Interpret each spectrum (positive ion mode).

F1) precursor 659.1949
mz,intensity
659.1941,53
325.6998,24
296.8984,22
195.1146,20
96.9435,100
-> The ion is C30H36NaO15+. Another ion of the same compound would help confirm this. Much of the strong signal is not assigned to this ion.

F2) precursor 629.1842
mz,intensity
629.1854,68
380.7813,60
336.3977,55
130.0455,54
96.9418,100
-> The ion is C29H34NaO14+. Another ion of the same compound would help confirm this. Much of the strong signal is not assigned to this ion.

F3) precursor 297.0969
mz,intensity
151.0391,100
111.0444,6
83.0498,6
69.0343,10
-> Ion C14H17O7+, likely [M+H]+ of C14H16O7; structure open.
Annotated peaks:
151.0391 C8H7O3+
111.0444 C6H7O2+
83.0498 C5H7O+
69.0343 C4H5O+

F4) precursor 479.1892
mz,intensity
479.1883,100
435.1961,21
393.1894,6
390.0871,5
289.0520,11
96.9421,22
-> Best ion formula, uncertain: C22H32NaO10+. This scan alone may not settle the call.

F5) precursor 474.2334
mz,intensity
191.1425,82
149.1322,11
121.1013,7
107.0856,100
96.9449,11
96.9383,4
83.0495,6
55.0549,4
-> Ion C22H36NO10+, likely [M+NH4]+ of C22H32O10; structure open.
Annotated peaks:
191.1425 C13H19O+
149.1322 C11H17+
121.1013 C9H13+
107.0856 C8H11+
83.0495 C5H7O+
55.0549 C4H7+

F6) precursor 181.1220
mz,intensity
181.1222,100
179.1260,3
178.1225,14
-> The ion is C11H17O2+. This scan alone may not settle the call.

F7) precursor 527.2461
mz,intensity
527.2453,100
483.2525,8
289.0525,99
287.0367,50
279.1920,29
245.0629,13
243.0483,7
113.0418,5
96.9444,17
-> Ion C24H40NaO11+, likely [M+Na]+ of C24H40O11; structure open.
Annotated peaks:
527.2453 C24H40NaO11+ (precursor)
289.0525 C9H14NaO9+
245.0629 C8H14NaO7+
243.0483 C8H12NaO7+

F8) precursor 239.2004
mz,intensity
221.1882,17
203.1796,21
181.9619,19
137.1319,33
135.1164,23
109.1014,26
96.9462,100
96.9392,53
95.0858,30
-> The ion is C15H27O2+. Much of the strong signal is not assigned to this ion.

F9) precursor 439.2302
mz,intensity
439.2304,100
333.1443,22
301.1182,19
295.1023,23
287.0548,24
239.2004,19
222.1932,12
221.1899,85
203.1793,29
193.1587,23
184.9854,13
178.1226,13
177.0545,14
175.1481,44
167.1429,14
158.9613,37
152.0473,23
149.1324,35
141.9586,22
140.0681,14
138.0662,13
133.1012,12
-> Best ion formula, uncertain: C21H36NaO8+.
Ranked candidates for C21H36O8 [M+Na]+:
Dendroside a, CC1CCC2C1C1C(CCC2(O)COC2OC(CO)C(O)C(O)C2O)C1(C)CO (0.14)
none of these (0.86)
Annotated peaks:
439.2304 C21H36NaO8+ (precursor)
239.2004 C15H27O2+
221.1899 C15H25O+
203.1793 C15H23+
193.1587 C13H21O+
177.0545 C10H9O3+
175.1481 C13H19+
167.1429 C11H19O+
152.0473 C8H8O3+•
149.1324 C11H17+
133.1012 C10H13+

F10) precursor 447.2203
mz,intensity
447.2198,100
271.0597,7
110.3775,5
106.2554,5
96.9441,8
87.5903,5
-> The ion is C19H36NaO10+. Another ion of the same compound would help confirm this.

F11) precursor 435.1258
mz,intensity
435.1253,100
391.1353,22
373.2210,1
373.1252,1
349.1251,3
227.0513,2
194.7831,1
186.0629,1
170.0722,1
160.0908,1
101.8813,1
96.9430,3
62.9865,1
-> The ion is C19H24NaO10+. Another ion of the same compound would help confirm this.

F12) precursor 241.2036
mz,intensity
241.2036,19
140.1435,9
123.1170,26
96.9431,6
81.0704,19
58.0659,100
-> Low-mass fragments fit 140.1435 C9H18N+. Formula: undetermined. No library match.

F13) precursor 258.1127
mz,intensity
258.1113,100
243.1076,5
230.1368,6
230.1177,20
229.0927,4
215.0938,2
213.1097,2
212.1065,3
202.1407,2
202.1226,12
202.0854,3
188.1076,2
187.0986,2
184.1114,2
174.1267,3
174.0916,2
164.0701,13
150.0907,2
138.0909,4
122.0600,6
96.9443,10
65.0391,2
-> Ion C15H16NO3+, likely [M+H]+ of C15H15NO3; structure open.
Annotated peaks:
258.1113 C15H16NO3+ (precursor)
230.1177 C14H16NO2+ (loss of CO)
212.1065 C14H14NO+ (loss of CH2O2)
202.1226 C13H16NO+ (loss of C2O2)
188.1076 C12H14NO+ (loss of C3H2O2)
184.1114 C13H14N+ (loss of C2H2O3)
174.0916 C11H12NO+ (loss of C4H4O2)
164.0701 C9H10NO2+ (loss of C6H6O)
150.0907 C9H12NO+
138.0909 C8H12NO+
122.0600 C7H8NO+
65.0391 C5H5+

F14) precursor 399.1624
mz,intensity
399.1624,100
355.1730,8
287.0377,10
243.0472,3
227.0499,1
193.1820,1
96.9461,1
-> Ion C17H28NaO9+, likely [M+Na]+ of C17H28O9; structure open.
Ranked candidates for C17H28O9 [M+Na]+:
CCCCCCCCOC1=C(O)C(=O)OC1(C(=O)C(O)CO)C(O)CO (0.07)
C=CC(CCCCC)OC1OC(COC(=O)CC(=O)O)C(O)C(O)C1O (in silico) (0.07)
CCCCCCCCOC1=C(OC(=O)C(O)CO)C(C(O)CO)OC1=O (0.04)
none of these (0.82)
Annotated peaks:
399.1624 C17H28NaO9+ (precursor)
355.1730 C16H28NaO7+ (loss of CO2)
287.0377 C9H12NaO9+
243.0472 C8H12NaO7+

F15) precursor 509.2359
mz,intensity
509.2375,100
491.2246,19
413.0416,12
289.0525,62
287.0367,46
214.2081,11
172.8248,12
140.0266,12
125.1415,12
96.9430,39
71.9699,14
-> Best ion formula, uncertain: C24H38NaO10+.

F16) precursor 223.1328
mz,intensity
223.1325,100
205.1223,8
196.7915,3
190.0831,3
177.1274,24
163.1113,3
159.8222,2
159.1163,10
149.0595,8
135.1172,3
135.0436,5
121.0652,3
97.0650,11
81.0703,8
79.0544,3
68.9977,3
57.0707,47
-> Ion C13H19O3+, likely [M+H]+ of C13H18O3; structure open.
Annotated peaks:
223.1325 C13H19O3+ (precursor)
205.1223 C13H17O2+ (loss of H2O)
177.1274 C12H17O+ (loss of CH2O2)
163.1113 C11H15O+ (loss of C2H4O2)
159.1163 C12H15+ (loss of CH2O2 + H2O)
149.0595 C9H9O2+ (loss of C4H10O)
135.1172 C10H15+ (loss of C3H4O3)
135.0436 C8H7O2+ (loss of C5H12O)
121.0652 C8H9O+
97.0650 C6H9O+
81.0703 C6H9+
79.0544 C6H7+
68.9977 C3HO2+
57.0707 C4H9+

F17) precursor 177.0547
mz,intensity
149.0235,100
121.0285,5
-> Best ion formula, uncertain: C10H9O3+. Possibly formed in the source.
Annotated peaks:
149.0235 C8H5O3+ (loss of C2H4)
121.0285 C7H5O2+ (loss of C3H4O)

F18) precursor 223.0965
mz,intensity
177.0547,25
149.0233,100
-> [M+H]+ of C12H14O4; best candidate, uncertain: Diethyl phthalate, CCOC(=O)c1ccccc1C(=O)OCC. Class: Benzene and substituted derivatives.
Ranked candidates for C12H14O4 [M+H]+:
Diethyl phthalate, CCOC(=O)c1ccccc1C(=O)OCC (0.62)
Monobutyl phthalate, CCCCOC(=O)c1ccccc1C(=O)O (0.06)
none of these (0.32)
Annotated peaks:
177.0547 C10H9O3+ (loss of C2H6O)
149.0233 C8H5O3+ (loss of C4H10O)

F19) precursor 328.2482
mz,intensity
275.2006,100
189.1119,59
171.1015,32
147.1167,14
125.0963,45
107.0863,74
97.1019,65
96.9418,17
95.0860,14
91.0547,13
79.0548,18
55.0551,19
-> Ion C18H34NO4+, likely [M+NH4]+ of C18H30O4; structure open.
Annotated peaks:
275.2006 C18H27O2+ (loss of 2 H2O + NH3)
189.1119 C9H17O4+
171.1015 C9H15O3+
147.1167 C11H15+
125.0963 C8H13O+
107.0863 C8H11+
97.1019 C7H13+
95.0860 C7H11+
91.0547 C7H7+
79.0548 C6H7+
55.0551 C4H7+

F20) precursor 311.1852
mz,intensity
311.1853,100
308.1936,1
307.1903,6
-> Best ion formula, uncertain: C17H27O5+. This scan alone may not settle the call.

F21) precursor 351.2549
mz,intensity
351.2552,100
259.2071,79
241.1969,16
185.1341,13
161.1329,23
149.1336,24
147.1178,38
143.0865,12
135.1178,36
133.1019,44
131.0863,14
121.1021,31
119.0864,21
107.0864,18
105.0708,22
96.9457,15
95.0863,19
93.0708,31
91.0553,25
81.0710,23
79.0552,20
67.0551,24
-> Low-mass fragments fit 161.1329 C12H17+, 133.1019 C10H13+. Formula: undetermined. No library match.

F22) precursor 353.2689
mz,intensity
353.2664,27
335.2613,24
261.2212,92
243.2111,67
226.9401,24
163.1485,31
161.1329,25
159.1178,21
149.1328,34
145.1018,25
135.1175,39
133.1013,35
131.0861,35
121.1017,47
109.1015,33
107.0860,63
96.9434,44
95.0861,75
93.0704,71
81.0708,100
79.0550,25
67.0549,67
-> Tentatively the lipid MG 18:3 (C21H36O4, [M+H]+).
Annotated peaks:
353.2664 C21H37O4+ (precursor)
261.2212 C18H29O+ (loss of C3H8O3)
243.2111 C18H27+
163.1485 C12H19+
161.1329 C12H17+
159.1178 C12H15+
149.1328 C11H17+
145.1018 C11H13+
135.1175 C10H15+
133.1013 C10H13+
131.0861 C10H11+
121.1017 C9H13+
109.1015 C8H13+
107.0860 C8H11+
95.0861 C7H11+
93.0704 C7H9+
81.0708 C6H9+
79.0550 C6H7+
67.0549 C5H7+
